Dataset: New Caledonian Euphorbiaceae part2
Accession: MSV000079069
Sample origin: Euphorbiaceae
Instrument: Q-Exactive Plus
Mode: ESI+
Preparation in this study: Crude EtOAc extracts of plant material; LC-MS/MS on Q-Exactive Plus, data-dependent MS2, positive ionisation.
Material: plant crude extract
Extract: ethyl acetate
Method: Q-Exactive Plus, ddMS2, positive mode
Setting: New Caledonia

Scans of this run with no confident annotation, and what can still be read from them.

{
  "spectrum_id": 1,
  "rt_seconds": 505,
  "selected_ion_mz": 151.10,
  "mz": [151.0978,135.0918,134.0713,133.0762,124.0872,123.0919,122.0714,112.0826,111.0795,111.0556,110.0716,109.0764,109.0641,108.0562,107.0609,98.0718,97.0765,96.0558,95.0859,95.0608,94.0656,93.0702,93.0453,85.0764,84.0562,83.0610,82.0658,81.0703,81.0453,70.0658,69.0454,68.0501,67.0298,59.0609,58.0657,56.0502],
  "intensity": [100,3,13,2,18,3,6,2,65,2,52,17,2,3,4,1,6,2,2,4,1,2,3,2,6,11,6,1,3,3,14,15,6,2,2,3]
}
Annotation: Small ions: 124.0872 C6H10N3+, 110.0716 C5H8N3+, 109.0764 C6H9N2+, 97.0765 C5H9N2+, 83.0610 C4H7N2+. Often a marker: 110.0716 (histidine immonium); isomers are possible. No confident formula. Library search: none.

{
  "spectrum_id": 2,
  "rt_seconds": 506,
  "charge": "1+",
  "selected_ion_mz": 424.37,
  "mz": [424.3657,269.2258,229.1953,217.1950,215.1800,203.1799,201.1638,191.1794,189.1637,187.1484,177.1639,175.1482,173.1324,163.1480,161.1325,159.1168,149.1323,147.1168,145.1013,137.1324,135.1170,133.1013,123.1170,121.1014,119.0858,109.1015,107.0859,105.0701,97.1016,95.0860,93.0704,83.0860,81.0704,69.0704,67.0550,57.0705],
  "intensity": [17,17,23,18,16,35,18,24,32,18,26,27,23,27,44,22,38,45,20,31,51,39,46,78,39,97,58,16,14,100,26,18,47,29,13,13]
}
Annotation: Small ions: 135.1170 C10H15+, 109.1015 C8H13+, 107.0859 C8H11+, 95.0860 C7H11+, 81.0704 C6H9+. No confident formula. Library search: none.

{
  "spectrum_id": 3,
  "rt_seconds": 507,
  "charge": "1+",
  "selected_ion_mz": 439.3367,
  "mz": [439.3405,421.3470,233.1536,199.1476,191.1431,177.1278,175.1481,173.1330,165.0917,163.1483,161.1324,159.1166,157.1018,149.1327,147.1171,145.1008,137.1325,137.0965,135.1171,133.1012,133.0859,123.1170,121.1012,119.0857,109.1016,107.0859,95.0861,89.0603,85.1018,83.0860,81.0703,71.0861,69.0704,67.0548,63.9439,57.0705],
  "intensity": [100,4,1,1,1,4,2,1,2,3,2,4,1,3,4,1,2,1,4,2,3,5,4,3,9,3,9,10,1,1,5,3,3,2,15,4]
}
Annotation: Small ions: 123.1170 C9H15+, 109.1016 C8H13+, 95.0861 C7H11+, 89.0603 C4H9O2+, 81.0703 C6H9+. Often a marker: 89.0603 (polyethylene glycol unit); isomers are possible. No confident formula. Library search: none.

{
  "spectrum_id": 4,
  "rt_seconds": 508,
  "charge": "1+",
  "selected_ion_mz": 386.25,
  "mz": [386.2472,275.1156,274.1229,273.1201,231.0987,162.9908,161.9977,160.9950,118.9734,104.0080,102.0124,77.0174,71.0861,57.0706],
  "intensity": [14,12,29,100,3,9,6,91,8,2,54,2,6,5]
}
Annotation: Ion formula probably C19H37N4S2+. The selected precursor is its M+1 isotope peak.

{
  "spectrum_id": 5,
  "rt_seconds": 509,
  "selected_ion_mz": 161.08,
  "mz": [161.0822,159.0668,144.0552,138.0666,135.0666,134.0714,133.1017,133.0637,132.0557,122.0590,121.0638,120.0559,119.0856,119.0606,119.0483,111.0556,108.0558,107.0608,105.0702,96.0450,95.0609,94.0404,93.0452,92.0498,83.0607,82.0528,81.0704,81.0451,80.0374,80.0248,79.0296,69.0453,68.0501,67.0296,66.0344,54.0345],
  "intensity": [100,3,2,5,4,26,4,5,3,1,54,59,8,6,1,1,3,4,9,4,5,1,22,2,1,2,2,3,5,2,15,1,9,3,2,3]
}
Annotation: Small ions: 107.0608 C6H7N2+, 95.0609 C5H7N2+, 93.0452 C5H5N2+, 79.0296 C4H3N2+, 68.0501 C4H6N+. No confident formula. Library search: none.

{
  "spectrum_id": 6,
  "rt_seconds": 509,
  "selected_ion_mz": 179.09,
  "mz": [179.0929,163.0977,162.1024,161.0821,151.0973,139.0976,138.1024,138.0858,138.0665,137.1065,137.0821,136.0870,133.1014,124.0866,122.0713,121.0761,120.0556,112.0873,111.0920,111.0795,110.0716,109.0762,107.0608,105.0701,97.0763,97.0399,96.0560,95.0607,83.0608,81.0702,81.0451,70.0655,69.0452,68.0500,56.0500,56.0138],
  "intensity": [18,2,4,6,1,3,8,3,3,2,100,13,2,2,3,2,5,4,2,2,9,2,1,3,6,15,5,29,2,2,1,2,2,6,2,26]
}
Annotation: Small ions: 137.0821 C6H9N4+, 110.0716 C5H8N3+, 97.0763 C5H9N2+, 97.0399 C4H5N2O+, 95.0607 C5H7N2+. No confident formula. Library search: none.

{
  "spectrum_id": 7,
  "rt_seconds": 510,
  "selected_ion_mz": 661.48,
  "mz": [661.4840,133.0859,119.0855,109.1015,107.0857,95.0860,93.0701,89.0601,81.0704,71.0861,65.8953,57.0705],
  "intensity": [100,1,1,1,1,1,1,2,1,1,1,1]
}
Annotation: Small ions: 109.1015 C8H13+, 107.0857 C8H11+, 95.0860 C7H11+, 89.0601 C4H9O2+, 71.0861 C5H11+. Often a marker: 89.0601 (polyethylene glycol unit); isomers are possible. No confident formula. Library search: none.

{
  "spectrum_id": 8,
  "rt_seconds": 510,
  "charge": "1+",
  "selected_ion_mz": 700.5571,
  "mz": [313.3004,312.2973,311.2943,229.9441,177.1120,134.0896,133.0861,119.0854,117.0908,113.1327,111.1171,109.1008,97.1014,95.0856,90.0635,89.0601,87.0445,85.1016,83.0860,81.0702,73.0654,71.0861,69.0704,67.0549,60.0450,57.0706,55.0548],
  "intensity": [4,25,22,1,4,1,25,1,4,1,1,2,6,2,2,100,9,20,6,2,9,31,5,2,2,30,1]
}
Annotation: Small ions: 133.0861 C6H13O3+, 89.0601 C4H9O2+, 87.0445 C4H7O2+, 85.1016 C6H13+, 71.0861 C5H11+. Often a marker: 133.0861 (polyethylene glycol unit), 89.0601 (polyethylene glycol unit); isomers are possible. No confident formula. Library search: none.

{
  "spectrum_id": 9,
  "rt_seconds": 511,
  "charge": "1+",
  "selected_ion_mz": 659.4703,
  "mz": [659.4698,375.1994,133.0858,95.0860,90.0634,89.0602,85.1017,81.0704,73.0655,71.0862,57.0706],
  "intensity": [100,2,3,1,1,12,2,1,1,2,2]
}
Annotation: Small ions: 133.0858 C6H13O3+, 89.0602 C4H9O2+, 85.1017 C6H13+, 81.0704 C6H9+, 71.0862 C5H11+. Often a marker: 133.0858 (polyethylene glycol unit), 89.0602 (polyethylene glycol unit); isomers are possible. No confident formula. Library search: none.

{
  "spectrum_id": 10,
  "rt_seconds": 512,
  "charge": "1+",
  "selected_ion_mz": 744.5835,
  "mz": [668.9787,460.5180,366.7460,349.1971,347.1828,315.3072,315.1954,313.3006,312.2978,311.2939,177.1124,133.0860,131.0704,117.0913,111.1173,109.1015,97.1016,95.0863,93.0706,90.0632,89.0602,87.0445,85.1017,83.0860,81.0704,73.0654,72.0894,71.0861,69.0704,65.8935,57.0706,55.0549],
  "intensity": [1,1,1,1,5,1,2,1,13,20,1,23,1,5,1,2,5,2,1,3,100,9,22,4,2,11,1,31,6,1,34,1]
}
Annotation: Small ions: 133.0860 C6H13O3+, 89.0602 C4H9O2+, 85.1017 C6H13+, 73.0654 C4H9O+, 71.0861 C5H11+. Often a marker: 133.0860 (polyethylene glycol unit), 89.0602 (polyethylene glycol unit); isomers are possible. No confident formula. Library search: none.

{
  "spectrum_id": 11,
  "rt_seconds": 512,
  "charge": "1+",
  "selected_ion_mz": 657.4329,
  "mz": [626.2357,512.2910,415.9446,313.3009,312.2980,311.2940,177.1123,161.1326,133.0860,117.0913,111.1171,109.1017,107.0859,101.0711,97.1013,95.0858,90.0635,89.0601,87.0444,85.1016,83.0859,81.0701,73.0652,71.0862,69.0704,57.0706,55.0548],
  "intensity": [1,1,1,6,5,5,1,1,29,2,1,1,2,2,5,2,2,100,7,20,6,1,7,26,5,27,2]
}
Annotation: Small ions: 133.0860 C6H13O3+, 89.0601 C4H9O2+, 87.0444 C4H7O2+, 85.1016 C6H13+, 71.0862 C5H11+. Often a marker: 133.0860 (polyethylene glycol unit), 89.0601 (polyethylene glycol unit); isomers are possible. No confident formula. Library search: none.

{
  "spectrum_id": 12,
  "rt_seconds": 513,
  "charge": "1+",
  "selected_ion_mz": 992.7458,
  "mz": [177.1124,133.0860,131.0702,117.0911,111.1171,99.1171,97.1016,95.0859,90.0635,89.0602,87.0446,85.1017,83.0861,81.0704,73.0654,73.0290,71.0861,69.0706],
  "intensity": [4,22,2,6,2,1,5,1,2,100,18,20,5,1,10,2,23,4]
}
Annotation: Small ions: 133.0860 C6H13O3+, 89.0602 C4H9O2+, 87.0446 C4H7O2+, 85.1017 C6H13+, 71.0861 C5H11+. Often a marker: 133.0860 (polyethylene glycol unit), 89.0602 (polyethylene glycol unit); isomers are possible. No confident formula. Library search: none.

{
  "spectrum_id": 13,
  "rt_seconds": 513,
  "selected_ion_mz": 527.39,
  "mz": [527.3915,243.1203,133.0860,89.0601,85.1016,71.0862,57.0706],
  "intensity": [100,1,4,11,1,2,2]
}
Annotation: Small ions: 133.0860 C6H13O3+, 89.0601 C4H9O2+. Often a marker: 133.0860 (polyethylene glycol unit), 89.0601 (polyethylene glycol unit); isomers are possible. No confident formula. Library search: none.

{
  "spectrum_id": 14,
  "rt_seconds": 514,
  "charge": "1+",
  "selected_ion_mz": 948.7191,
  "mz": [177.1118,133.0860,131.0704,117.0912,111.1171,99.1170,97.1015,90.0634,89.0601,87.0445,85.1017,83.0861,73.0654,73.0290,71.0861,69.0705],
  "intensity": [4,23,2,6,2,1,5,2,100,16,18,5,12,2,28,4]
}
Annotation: Small ions: 133.0860 C6H13O3+, 89.0601 C4H9O2+, 87.0445 C4H7O2+, 85.1017 C6H13+, 71.0861 C5H11+. Often a marker: 133.0860 (polyethylene glycol unit), 89.0601 (polyethylene glycol unit); isomers are possible. No confident formula. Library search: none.

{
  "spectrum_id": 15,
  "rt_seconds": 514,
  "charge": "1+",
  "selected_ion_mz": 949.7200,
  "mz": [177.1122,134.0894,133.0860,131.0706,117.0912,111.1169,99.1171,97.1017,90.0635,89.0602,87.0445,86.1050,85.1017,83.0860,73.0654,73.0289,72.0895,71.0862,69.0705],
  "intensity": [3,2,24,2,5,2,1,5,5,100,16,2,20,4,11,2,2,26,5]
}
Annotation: C48H102NO16+; most likely C48H98O16 as [M+NH4]+. No structure assigned. The selected precursor is its M+1 isotope peak.

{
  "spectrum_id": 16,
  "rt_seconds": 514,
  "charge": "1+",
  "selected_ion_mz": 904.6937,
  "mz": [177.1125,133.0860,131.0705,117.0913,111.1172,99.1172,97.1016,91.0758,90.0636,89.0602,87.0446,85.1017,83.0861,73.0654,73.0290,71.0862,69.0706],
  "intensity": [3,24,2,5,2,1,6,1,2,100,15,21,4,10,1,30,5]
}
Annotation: Small ions: 133.0860 C6H13O3+, 89.0602 C4H9O2+, 87.0446 C4H7O2+, 85.1017 C6H13+, 73.0654 C4H9O+. Often a marker: 133.0860 (polyethylene glycol unit), 89.0602 (polyethylene glycol unit); isomers are possible. No confident formula. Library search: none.
